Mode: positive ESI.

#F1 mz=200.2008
57.0706 : 6 (C4H9+ (loss of C8H17NO)), 64.9777 : 7, 71.0858 : 5 (C5H11+ (loss of C7H15NO)), 88.0758 : 20 (C4H10NO+ (loss of C8H16)), 91.8669 : 5, 102.0914 : 13 (C5H12NO+ (loss of C7H14)), 106.8533 : 4, 200.2007 : 100 (C12H26NO+ (precursor))
Annotation: [M+H]+ of C12H25NO; probably Dodecanamide, CCCCCCCCCCCC(N)=O or a near isomer. Confidence 0.77. Observed at 5.9 min.
Candidates for C12H25NO [M+H]+, with the chance of each: Dodecanamide, CCCCCCCCCCCC(N)=O, p=0.77; none of these, p=0.23

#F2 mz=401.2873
91.8648 : 2, 115.0366 : 38 (C3H8NaO3+), 176.9314 : 2, 248.2549 : 2, 309.2388 : 3, 401.2881 : 100 (C20H42NaO6+ (precursor))
Annotation: Ion C20H42NaO6+, likely [M+Na]+ of C20H42O6; structure open. This scan alone may not settle the call. Confidence 0.80. Observed at 6.0 min.

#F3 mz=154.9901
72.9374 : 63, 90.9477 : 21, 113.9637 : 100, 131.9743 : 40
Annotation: Likely inorganic or metal-containing ion. Confidence 0.80. Observed at 6.2 min.

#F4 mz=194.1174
58.0656 : 20 (C3H8N+ (loss of C8H8O2)), 84.9598 : 4, 107.0490 : 3 (C7H7O+ (loss of C4H9NO)), 135.0440 : 70 (C8H7O2+ (loss of C3H9N)), 136.0475 : 3, 194.1175 : 100 (C11H16NO2+ (precursor))
Annotation: Tentatively (4-carboxyphenyl)methyl-trimethylazanium, C[N+](C)(C)Cc1ccc(C(=O)O)cc1 (C11H16NO2, [M]+). Confidence 0.57. Observed at 6.2 min.
Candidates for C11H16NO2 [M]+, with the chance of each: (4-carboxyphenyl)methyl-trimethylazanium, C[N+](C)(C)Cc1ccc(C(=O)O)cc1, p=0.57; (3-carboxyphenyl)methyl-trimethylazanium, C[N+](C)(C)Cc1cccc(C(=O)O)c1, p=0.06; none of these, p=0.37

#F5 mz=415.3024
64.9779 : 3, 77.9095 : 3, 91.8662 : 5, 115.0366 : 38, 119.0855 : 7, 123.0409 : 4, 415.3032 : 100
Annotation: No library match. Formula: undetermined. Low-mass fragments fit 119.0855 C9H11+. Observed at 6.3 min.

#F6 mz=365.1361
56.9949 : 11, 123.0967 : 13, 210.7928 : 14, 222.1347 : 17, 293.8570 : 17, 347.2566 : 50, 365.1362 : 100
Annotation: Tentative composition C20H22NaO5+. This scan alone may not settle the call. Observed at 6.5 min.

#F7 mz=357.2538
56.9762 : 5, 65.0566 : 5, 91.8671 : 8, 106.9530 : 5, 187.1228 : 34 (C12H15N2+ (loss of C10H18O2)), 273.2644 : 6, 339.2426 : 34 (C22H31N2O+ (loss of H2O)), 357.2533 : 100 (C22H33N2O2+ (precursor))
Annotation: Tentative composition C22H33N2O2+. This scan alone may not settle the call. Confidence 0.90. Observed at 6.6 min.

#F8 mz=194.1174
58.0656 : 16 (C3H8N+ (loss of C8H8O2)), 135.0440 : 63 (C8H7O2+ (loss of C3H9N)), 194.1175 : 100 (C11H16NO2+ (precursor))
Annotation: Tentatively (4-carboxyphenyl)methyl-trimethylazanium, C[N+](C)(C)Cc1ccc(C(=O)O)cc1 (C11H16NO2, [M]+). Confidence 0.58. Observed at 6.7 min.
Candidates for C11H16NO2 [M]+, with the chance of each: (4-carboxyphenyl)methyl-trimethylazanium, C[N+](C)(C)Cc1ccc(C(=O)O)cc1, p=0.58; (3-carboxyphenyl)methyl-trimethylazanium, C[N+](C)(C)Cc1cccc(C(=O)O)c1, p=0.06; none of these, p=0.36

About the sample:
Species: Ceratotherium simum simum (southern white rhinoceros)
Mass spectrometer: Q Exactive
Preparation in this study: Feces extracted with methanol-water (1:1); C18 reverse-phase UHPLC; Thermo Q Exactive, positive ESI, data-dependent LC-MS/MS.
Run details: extract: methanol-water (1:1); sex: female; setting: zoo; latitude and longitude as deposited: 32.88 N, 117.23 W; material: feces; method: C18 reverse phase, positive ESI, Q Exactive; health: healthy
Dataset: SD Zoo - Rhino fecal samples 2019
Tags: Rhino, fecal
